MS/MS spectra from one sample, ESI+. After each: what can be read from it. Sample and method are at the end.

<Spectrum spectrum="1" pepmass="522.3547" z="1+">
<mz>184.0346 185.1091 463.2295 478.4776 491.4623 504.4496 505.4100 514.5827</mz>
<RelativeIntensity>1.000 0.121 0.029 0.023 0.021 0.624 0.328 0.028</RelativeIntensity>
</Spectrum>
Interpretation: Best ion formula, uncertain: C26H53NO7P+. This scan alone may not settle the call. Some main peaks are unassigned, so the spectrum may be mixed. Observed at 5391 s. Energy setting: 35.

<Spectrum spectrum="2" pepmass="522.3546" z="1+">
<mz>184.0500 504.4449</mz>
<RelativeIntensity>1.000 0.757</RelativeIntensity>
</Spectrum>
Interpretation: Best ion formula, uncertain: C26H53NO7P+. Likely class: Glycerophospholipids. Observed at 5408 s. Energy setting: 35.

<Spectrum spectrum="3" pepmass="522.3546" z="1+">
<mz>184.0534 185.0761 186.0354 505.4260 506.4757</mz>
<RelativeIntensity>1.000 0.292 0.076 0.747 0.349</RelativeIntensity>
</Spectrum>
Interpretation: Best ion formula, uncertain: C26H53NO7P+. This scan alone may not settle the call. Some main peaks are unassigned, so the spectrum may be mixed. Observed at 5413 s. Energy setting: 35.

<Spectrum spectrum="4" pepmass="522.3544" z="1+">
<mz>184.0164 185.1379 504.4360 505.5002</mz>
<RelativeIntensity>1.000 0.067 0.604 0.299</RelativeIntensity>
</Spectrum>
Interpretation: Best ion formula, uncertain: C26H53NO7P+. This scan alone may not settle the call. Observed at 5394 s. Energy setting: 35.
Peaks: 184.0164 C7H7NO3P+

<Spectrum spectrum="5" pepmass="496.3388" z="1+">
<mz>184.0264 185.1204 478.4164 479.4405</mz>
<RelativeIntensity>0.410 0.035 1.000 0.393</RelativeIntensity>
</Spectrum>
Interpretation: Best ion formula, uncertain: C24H51NO7P+. This scan alone may not settle the call. Some main peaks are unassigned, so the spectrum may be mixed. Observed at 5390 s. Energy setting: 35.

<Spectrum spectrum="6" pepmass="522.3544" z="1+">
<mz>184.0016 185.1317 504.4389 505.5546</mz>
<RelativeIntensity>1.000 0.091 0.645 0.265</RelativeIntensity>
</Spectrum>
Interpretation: Best ion formula, uncertain: C26H53NO7P+. This scan alone may not settle the call. Observed at 5393 s. Energy setting: 35.
Peaks: 184.0016 C3H7NO6P+; 185.1317 C14H17+

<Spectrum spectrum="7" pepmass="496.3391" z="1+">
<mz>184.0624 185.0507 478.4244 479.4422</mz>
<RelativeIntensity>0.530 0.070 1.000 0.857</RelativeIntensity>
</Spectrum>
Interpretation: Best ion formula, uncertain: C24H51NO7P+. This scan alone may not settle the call. Some main peaks are unassigned, so the spectrum may be mixed. Observed at 5412 s. Energy setting: 35.

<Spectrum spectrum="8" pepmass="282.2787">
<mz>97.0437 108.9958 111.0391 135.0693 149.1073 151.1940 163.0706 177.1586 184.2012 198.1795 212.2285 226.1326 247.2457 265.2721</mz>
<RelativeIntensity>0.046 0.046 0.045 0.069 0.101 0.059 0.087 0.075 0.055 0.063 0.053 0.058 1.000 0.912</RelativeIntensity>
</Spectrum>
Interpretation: Best ion formula, uncertain: C18H36NO+. This scan alone may not settle the call. Some main peaks are unassigned, so the spectrum may be mixed. Observed at 5397 s. Energy setting: 35.

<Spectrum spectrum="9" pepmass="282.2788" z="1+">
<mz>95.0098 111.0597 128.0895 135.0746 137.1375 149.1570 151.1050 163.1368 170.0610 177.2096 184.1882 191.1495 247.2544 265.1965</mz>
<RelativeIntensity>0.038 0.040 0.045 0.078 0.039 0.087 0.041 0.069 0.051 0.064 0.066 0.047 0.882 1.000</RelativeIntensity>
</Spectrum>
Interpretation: Best ion formula, uncertain: C18H36NO+. Some main peaks are unassigned, so the spectrum may be mixed. Observed at 5395 s. Energy setting: 35.

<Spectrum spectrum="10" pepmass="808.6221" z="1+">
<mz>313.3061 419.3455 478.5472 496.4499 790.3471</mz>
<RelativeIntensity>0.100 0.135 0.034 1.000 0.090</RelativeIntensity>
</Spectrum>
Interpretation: Tentatively the lipid PE 42:3 (C47H88NO8P, [M+H-H2O]+). Observed at 5392 s. Energy setting: 35.
Peaks: 496.4499 C34H58NO+

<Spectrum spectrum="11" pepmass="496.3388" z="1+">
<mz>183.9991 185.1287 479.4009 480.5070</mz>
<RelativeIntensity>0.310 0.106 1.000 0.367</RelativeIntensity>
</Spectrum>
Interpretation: Best ion formula, uncertain: C24H51NO7P+. This scan alone may not settle the call. Some main peaks are unassigned, so the spectrum may be mixed. Observed at 5398 s. Energy setting: 35.

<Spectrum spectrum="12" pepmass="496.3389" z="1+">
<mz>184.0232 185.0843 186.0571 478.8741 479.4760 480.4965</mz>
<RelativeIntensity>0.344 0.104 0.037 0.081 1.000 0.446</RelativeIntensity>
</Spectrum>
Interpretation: Best ion formula, uncertain: C24H51NO7P+. This scan alone may not settle the call. Some main peaks are unassigned, so the spectrum may be mixed. Observed at 5400 s. Energy setting: 35.

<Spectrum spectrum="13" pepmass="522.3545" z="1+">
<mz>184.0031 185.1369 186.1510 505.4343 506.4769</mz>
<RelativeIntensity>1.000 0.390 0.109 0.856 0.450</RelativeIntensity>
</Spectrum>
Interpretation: Best ion formula, uncertain: C26H53NO7P+. Some main peaks are unassigned, so the spectrum may be mixed. Observed at 5411 s. Energy setting: 35.

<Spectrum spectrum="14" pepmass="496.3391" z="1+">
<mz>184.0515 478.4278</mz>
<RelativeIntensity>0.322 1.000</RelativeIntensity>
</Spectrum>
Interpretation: Best ion formula, uncertain: C24H51NO7P+. This scan alone may not settle the call. Some main peaks are unassigned, so the spectrum may be mixed. Observed at 5406 s. Energy setting: 35.

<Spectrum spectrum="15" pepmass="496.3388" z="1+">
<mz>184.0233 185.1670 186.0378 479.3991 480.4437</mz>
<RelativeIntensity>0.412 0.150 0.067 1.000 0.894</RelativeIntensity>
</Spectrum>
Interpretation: Best ion formula, uncertain: C24H51NO7P+. Some main peaks are unassigned, so the spectrum may be mixed. Observed at 5396 s. Energy setting: 35.

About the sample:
Listed for the study as a whole: Petroselinum crispum, blank sample
Acquired on: LTQ-FT (Thermo Fisher Scientific)
This injection: cultivar: Paramount; organism: Petroselinum crispum; tissue: root; treatment: cultivation shelf grown
Data set: LC-MS analysis of parsley
